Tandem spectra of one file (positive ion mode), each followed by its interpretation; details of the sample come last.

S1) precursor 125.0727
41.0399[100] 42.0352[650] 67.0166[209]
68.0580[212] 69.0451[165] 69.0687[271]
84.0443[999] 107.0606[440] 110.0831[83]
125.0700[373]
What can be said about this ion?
By mass alone: 107.0606 C6H7N2+, 84.0443 C4H6NO+, 69.0451 C3H5N2+. Possible markers: 84.0443 (glutamate or glutamine fragment). RT 105.1 min.

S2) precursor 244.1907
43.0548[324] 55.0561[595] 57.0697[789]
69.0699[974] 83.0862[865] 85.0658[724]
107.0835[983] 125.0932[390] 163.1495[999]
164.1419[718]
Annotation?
Ion formula C13H26NO3+; adduct and structure open. RT 105.1 min.

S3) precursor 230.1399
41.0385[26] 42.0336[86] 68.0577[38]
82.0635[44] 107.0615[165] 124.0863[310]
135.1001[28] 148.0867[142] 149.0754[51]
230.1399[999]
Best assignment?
Ion formula C12H16N5+; adduct and structure open. Class: Diazines. This scan alone may not settle the call. (p = 0.98). RT 105.1 min.
Peak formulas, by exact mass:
230.1399 C12H16N5+ (precursor)
148.0867 C8H10N3+ (loss of C4H6N2)
124.0863 C6H10N3+
42.0336 C2H4N+
41.0385 C3H5+

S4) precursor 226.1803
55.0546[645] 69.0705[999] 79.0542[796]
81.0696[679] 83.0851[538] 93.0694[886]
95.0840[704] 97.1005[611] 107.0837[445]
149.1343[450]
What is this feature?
Likely formula C13H23NO2 ([M+H]+, ion C13H24NO2+). (p = 0.84). RT 105.2 min.
Peak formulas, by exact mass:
97.1005 C7H13+
93.0694 C7H9+
83.0851 C6H11+
81.0696 C6H9+
79.0542 C6H7+
69.0705 C5H9+
55.0546 C4H7+

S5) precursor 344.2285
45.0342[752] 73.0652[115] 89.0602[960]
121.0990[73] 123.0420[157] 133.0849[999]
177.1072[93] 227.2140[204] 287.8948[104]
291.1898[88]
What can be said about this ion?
Tentatively heptaethylene glycol, OCCOCCOCCOCCOCCOCCOCCO (C14H30O8, [M+NH4]+). This scan alone may not settle the call. (p = 0.61). RT 105.2 min.
Candidates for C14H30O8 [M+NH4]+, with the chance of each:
heptaethylene glycol, OCCOCCOCCOCCOCCOCCOCCO 0.61
something else 0.39
Peak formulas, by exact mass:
133.0849 C6H13O3+
89.0602 C4H9O2+
73.0652 C4H9O+
45.0342 C2H5O+

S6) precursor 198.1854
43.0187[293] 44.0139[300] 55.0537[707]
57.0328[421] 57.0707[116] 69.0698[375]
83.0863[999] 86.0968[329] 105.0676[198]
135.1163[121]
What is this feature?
Likely formula C12H23NO ([M+H]+, ion C12H24NO+). (p = 0.86). RT 105.4 min.
Peak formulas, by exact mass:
135.1163 C10H15+ (loss of C2H9NO)
86.0968 C5H12N+
83.0863 C6H11+
69.0698 C5H9+
57.0707 C4H9+
57.0328 C3H5O+
55.0537 C4H7+
44.0139 CH2NO+
43.0187 C2H3O+

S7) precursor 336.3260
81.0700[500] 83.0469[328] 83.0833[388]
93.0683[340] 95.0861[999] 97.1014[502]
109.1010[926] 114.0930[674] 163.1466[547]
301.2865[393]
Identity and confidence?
A weak lead: FA 22:2 amide, C22H41NO, [M+H]+. RT 105.4 min.

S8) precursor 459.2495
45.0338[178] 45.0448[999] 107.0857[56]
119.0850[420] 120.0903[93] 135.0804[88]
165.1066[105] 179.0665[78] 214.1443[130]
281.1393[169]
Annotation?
By mass alone: 135.0804 C9H11O+, 119.0850 C9H11+, 107.0857 C8H11+, 45.0338 C2H5O+. RT 105.4 min.

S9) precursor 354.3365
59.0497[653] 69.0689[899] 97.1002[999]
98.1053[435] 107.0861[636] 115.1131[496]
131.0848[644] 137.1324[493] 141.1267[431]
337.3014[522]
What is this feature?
A weak lead: FA 22:2, C22H40O2, [M+NH4]+. RT 105.4 min.

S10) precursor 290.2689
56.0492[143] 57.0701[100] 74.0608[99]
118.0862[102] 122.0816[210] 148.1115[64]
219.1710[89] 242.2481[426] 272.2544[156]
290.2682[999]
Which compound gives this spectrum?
Tentatively N,N-bis(2-hydroxyethyl)dodecan-1-amine oxide, CCCCCCCCCCCC[N+]([O-])(CCO)CCO or a related isomer (C16H35NO3, [M+H]+). Class: Organonitrogen compounds. (p = 0.50). RT 105.6 min.
Candidates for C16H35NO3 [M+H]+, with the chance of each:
N,N-bis(2-hydroxyethyl)dodecan-1-amine oxide, CCCCCCCCCCCC[N+]([O-])(CCO)CCO 0.29
something else 0.71
Peak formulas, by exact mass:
290.2682 C16H36NO3+ (precursor)
242.2481 C15H32NO+ (loss of CH4O2)
122.0816 C4H12NO3+
118.0862 C5H12NO2+
74.0608 C3H8NO+
57.0701 C4H9+
56.0492 C3H6N+

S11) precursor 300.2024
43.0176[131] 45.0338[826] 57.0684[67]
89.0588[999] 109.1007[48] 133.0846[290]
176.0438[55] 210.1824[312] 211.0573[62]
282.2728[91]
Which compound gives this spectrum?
Likely Hexaethylene glycol, OCCOCCOCCOCCOCCOCCO (C12H26O7, [M+NH4]+). (p = 0.87). RT 105.7 min.
Candidates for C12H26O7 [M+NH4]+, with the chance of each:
Hexaethylene glycol, OCCOCCOCCOCCOCCOCCO 0.87
something else 0.13
Peak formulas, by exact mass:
109.1007 C8H13+
89.0588 C4H9O2+ (piece *CCOCCO)
45.0338 C2H5O+
43.0176 C2H3O+

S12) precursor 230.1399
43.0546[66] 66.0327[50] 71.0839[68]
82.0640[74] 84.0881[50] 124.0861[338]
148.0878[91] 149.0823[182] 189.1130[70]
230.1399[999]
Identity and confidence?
Ion formula C12H16N5+; adduct and structure open. Class: Diazines. This scan alone may not settle the call. (p = 0.92). RT 105.7 min.
Peak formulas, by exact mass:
230.1399 C12H16N5+ (precursor)
189.1130 C10H13N4+ (loss of C2H3N)
149.0823 C7H9N4+ (loss of C5H7N)
124.0861 C6H10N3+
43.0546 C3H7+

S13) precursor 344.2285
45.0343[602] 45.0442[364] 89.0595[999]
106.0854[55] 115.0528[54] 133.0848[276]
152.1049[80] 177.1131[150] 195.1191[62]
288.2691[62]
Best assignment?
Likely heptaethylene glycol, OCCOCCOCCOCCOCCOCCOCCO (C14H30O8, [M+NH4]+). This scan alone may not settle the call. (p = 0.89). RT 105.7 min.
Candidates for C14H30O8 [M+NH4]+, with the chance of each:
heptaethylene glycol, OCCOCCOCCOCCOCCOCCOCCO 0.89
something else 0.11
Peak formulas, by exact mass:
133.0848 C6H13O3+ (piece *CCOCCOCCO)
89.0595 C4H9O2+ (piece *CCOCCO)
45.0343 C2H5O+

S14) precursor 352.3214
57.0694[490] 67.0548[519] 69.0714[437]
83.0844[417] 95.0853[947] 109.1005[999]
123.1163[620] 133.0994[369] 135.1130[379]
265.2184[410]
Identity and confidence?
Ion formula C22H42NO2+; adduct and structure open. RT 105.7 min.

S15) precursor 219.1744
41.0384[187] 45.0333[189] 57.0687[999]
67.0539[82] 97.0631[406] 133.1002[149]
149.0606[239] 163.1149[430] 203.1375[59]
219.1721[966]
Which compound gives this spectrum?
By mass alone: 133.1002 C10H13+, 67.0539 C5H7+, 45.0333 C2H5O+, 41.0384 C3H5+. RT 105.8 min.

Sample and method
Species: Homo sapiens
Mass spectrometer: 6545 Q-TOF LC/MS
Sample: dose: 8 uL injection
Data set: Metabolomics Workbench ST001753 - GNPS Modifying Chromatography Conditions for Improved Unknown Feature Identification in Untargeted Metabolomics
